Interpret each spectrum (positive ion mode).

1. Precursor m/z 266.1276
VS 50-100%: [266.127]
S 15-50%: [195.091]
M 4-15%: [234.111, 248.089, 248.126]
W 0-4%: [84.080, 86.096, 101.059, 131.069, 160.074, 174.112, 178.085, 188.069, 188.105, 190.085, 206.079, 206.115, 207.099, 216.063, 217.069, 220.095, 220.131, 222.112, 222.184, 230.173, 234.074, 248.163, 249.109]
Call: Small ions: 174.112 C8H16NO3+, 131.069 C6H11O3+, 101.059 C5H9O2+, 86.096 C5H12N+. Eluted at 232 s.

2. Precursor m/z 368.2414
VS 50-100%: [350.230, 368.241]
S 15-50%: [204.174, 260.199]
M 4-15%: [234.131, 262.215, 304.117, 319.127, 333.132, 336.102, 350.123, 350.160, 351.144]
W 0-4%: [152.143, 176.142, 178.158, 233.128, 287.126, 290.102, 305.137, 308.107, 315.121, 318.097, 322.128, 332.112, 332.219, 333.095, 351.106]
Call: Ion C20H34NO5+, likely [M+H]+ of C20H33NO5; structure open. Estimated probability 0.89. Eluted at 219 s.
Annotated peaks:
204.174 C14H22N+
260.199 C17H26NO+
262.215 C17H28NO+
332.219 C20H30NO3+
350.230 C20H32NO4+
368.241 precursor

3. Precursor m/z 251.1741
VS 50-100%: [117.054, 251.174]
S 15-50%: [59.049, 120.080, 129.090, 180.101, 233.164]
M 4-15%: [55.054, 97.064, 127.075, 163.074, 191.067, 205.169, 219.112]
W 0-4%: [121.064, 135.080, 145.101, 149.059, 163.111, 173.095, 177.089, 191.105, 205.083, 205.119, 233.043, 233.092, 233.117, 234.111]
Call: Tentative composition C14H23N2O2+. Estimated probability 0.84. Eluted at 229 s.
Annotated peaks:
55.054 C4H7+
59.049 C3H7O+
97.064 C6H9O+
120.080 C8H10N+
127.075 C7H11O2+
129.090 C7H13O2+
163.074 C10H11O2+
180.101 C10H14NO2+
205.169 C13H21N2+
233.164 C14H21N2O+
251.174 precursor

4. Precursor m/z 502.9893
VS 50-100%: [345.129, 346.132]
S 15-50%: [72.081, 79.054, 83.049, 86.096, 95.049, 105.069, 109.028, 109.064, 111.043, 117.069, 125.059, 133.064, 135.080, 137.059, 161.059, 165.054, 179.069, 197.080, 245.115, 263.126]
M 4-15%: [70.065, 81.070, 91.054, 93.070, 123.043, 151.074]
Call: Small ions: 137.059 C8H9O2+, 135.080 C9H11O+, 125.059 C7H9O2+, 123.043 C7H7O2+, 117.069 C9H9+, 111.043 C6H7O2+, 109.064 C7H9O+, 109.028 C6H5O2+, 105.069 C8H9+, 95.049 C6H7O+, 93.070 C7H9+, 91.054 C7H7+, 86.096 C5H12N+, 83.049 C5H7O+, 81.070 C6H9+, 79.054 C6H7+, 72.081 C4H10N+, 70.065 C4H8N+. Eluted at 225 s.

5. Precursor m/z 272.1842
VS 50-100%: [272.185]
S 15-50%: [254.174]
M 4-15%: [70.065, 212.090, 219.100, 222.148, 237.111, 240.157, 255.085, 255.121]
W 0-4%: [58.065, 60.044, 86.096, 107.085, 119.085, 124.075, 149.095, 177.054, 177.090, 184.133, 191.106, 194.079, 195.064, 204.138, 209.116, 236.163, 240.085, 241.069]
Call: Ion C14H26NO4+, likely [M+H]+ of C14H25NO4; structure open. Class: Fatty Acyls. This scan alone may not settle the call. Estimated probability 0.91. Eluted at 223 s.
Chance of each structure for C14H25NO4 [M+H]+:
COC(=O)CCC(=O)OC1CC(C)(C)NC(C)(C)C1 (22%)
CC1(C)CC(OC(=O)CCCC(=O)O)CC(C)(C)N1 (20%)
CC(CC(=O)OC1CC(C)(C)NC(C)(C)C1)C(=O)O (4%)
other (54%)
Annotated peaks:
58.065 C3H8N+
60.044 C2H6NO+
70.065 C4H8N+
86.096 C5H12N+
107.085 C8H11+
119.085 C9H11+
124.075 C7H10NO+
149.095 C10H13O+
177.090 C11H13O2+
184.133 C10H18NO2+
191.106 C12H15O2+
204.138 C13H18NO+
209.116 C12H17O3+
222.148 C13H20NO2+
236.163 C14H22NO2+
240.157 C13H22NO3+
254.174 C14H24NO3+
272.185 precursor

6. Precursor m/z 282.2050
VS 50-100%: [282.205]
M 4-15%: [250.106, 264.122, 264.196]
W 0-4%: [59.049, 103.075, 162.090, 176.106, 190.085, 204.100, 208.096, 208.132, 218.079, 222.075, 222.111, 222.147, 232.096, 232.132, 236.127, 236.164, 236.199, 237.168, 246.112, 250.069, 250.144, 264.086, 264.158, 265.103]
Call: Tentative composition C16H28NO3+. Eluted at 222 s.

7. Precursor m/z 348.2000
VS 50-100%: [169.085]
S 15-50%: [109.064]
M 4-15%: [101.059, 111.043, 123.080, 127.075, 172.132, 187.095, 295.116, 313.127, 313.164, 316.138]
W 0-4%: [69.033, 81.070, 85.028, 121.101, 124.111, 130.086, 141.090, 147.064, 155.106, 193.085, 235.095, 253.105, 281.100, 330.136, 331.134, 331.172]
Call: Ion C16H30NO7+, likely [M+NH4]+ of C16H26O7; structure open. Estimated probability 0.86. Eluted at 233 s.
Annotated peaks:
101.059 C5H9O2+
109.064 C7H9O+
111.043 C6H7O2+
123.080 C8H11O+
127.075 C7H11O2+
169.085 C9H13O3+
172.132 C9H18NO2+
187.095 C9H15O4+
313.164 C16H25O6+

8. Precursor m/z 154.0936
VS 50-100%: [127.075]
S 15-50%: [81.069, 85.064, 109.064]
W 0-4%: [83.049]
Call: Tentative composition C9H13O2+. The selected precursor is its M+1 isotope peak. Estimated probability 0.86. Eluted at 216 s.

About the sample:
Source given for the study: environmental samples
This injection: method: laboratory 30; material: algae extract 15% in marine DOM; extract: PPL solid-phase extraction
Data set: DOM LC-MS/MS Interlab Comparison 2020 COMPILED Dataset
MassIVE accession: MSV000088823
